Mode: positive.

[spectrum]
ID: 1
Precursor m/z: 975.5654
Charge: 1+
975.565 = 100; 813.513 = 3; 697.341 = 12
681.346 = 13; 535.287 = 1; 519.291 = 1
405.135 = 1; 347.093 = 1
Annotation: Ion formula probably C43H90N2NaO16P2+. Another ion of the same compound would help confirm this. It comes off at 8.2 min.

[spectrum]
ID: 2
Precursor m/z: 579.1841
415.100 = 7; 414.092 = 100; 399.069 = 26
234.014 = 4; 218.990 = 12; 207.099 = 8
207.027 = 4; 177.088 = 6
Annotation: Ranked ion formulas (unconfirmed): C29H32NaO11+ (score 0.60, explains 95%). Top candidate: [M+Na]+ of C29H32O11. Under C29H32NaO11+: fragment formulas: 415.100 C19H20NaO9+, 399.069 C18H16NaO9+, 207.099 C10H16NaO3+, 207.027 C8H8NaO5+, 177.088 C9H14NaO2+. It comes off at 8.0 min.

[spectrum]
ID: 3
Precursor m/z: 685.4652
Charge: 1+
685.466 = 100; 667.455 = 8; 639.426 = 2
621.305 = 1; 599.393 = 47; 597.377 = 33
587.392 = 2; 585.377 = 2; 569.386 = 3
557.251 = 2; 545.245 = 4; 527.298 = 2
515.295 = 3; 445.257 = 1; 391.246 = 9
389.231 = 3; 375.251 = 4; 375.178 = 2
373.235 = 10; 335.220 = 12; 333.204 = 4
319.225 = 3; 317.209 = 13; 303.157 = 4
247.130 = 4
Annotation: Mass differences fit H2O to 667.455. Ranked ion formulas (unconfirmed): C39H66NaO8+ (score 0.68, explains 89%). Top candidate: [M+Na]+ of C39H66O8. Under C39H66NaO8+: fragment formulas: 667.455 C39H64NaO7+, 597.377 C34H54NaO7+, 585.377 C33H54NaO7+, 391.246 C21H36NaO5+, 389.231 C21H34NaO5+, 375.251 C21H36NaO4+, 375.178 C19H28NaO6+, 373.235 C21H34NaO4+, 335.220 C18H32NaO4+, 333.204 C18H30NaO4+, 319.225 C18H32NaO3+, 317.209 C18H30NaO3+, 303.157 C16H24NaO4+, 247.130 C13H20NaO3+. It comes off at 8.2 min.

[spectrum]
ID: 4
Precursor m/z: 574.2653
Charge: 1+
510.095 = 7; 492.083 = 8; 368.087 = 13
364.107 = 5; 347.113 = 77 [C18H19O7+]; 346.105 = 100 [C18H18O7+•]
331.082 = 4; 230.042 = 42 [C9H10O7+•]; 229.071 = 11 [C10H13O6+]
213.040 = 89 [C9H9O6+]; 212.032 = 20 [C9H8O6+•]; 177.089 = 4
165.091 = 24 [C10H13O2+]; 165.055 = 18 [C9H9O3+]; 136.048 = 4
135.044 = 7 [C8H7O2+]
Annotation: C30H40NO10+; most likely C30H36O10 as [M+NH4]+. No structure assigned. Another ion of the same compound would help confirm this. Confidence 0.76. It comes off at 8.0 min.

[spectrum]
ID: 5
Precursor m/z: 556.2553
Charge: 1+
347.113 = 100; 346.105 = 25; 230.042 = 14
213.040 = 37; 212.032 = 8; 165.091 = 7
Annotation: Ranked ion formulas (unconfirmed): C30H38NO9+ (score 0.37, explains 100%); C25H43NNaO9S+ (score 0.10, explains 100%). It comes off at 8.4 min.

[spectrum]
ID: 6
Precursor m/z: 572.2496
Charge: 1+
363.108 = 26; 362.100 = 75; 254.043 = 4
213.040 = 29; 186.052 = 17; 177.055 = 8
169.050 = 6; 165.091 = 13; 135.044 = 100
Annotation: Ranked ion formulas (unconfirmed): C30H38NO10+ (score 0.76, explains 100%). Under C30H38NO10+: fragment formulas: 363.108 C18H19O8+, 213.040 C9H9O6+, 177.055 C10H9O3+, 169.050 C8H9O4+, 165.091 C10H13O2+, 135.044 C8H7O2+. It comes off at 8.0 min.

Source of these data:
Species: Mentha x piperita
MS platform: Orbitrap Fusion
Study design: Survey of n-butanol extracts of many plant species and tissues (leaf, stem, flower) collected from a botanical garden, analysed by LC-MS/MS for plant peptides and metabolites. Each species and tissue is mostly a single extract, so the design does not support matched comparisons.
Setting: botanical garden, adult live plants
Material: flower
Dataset: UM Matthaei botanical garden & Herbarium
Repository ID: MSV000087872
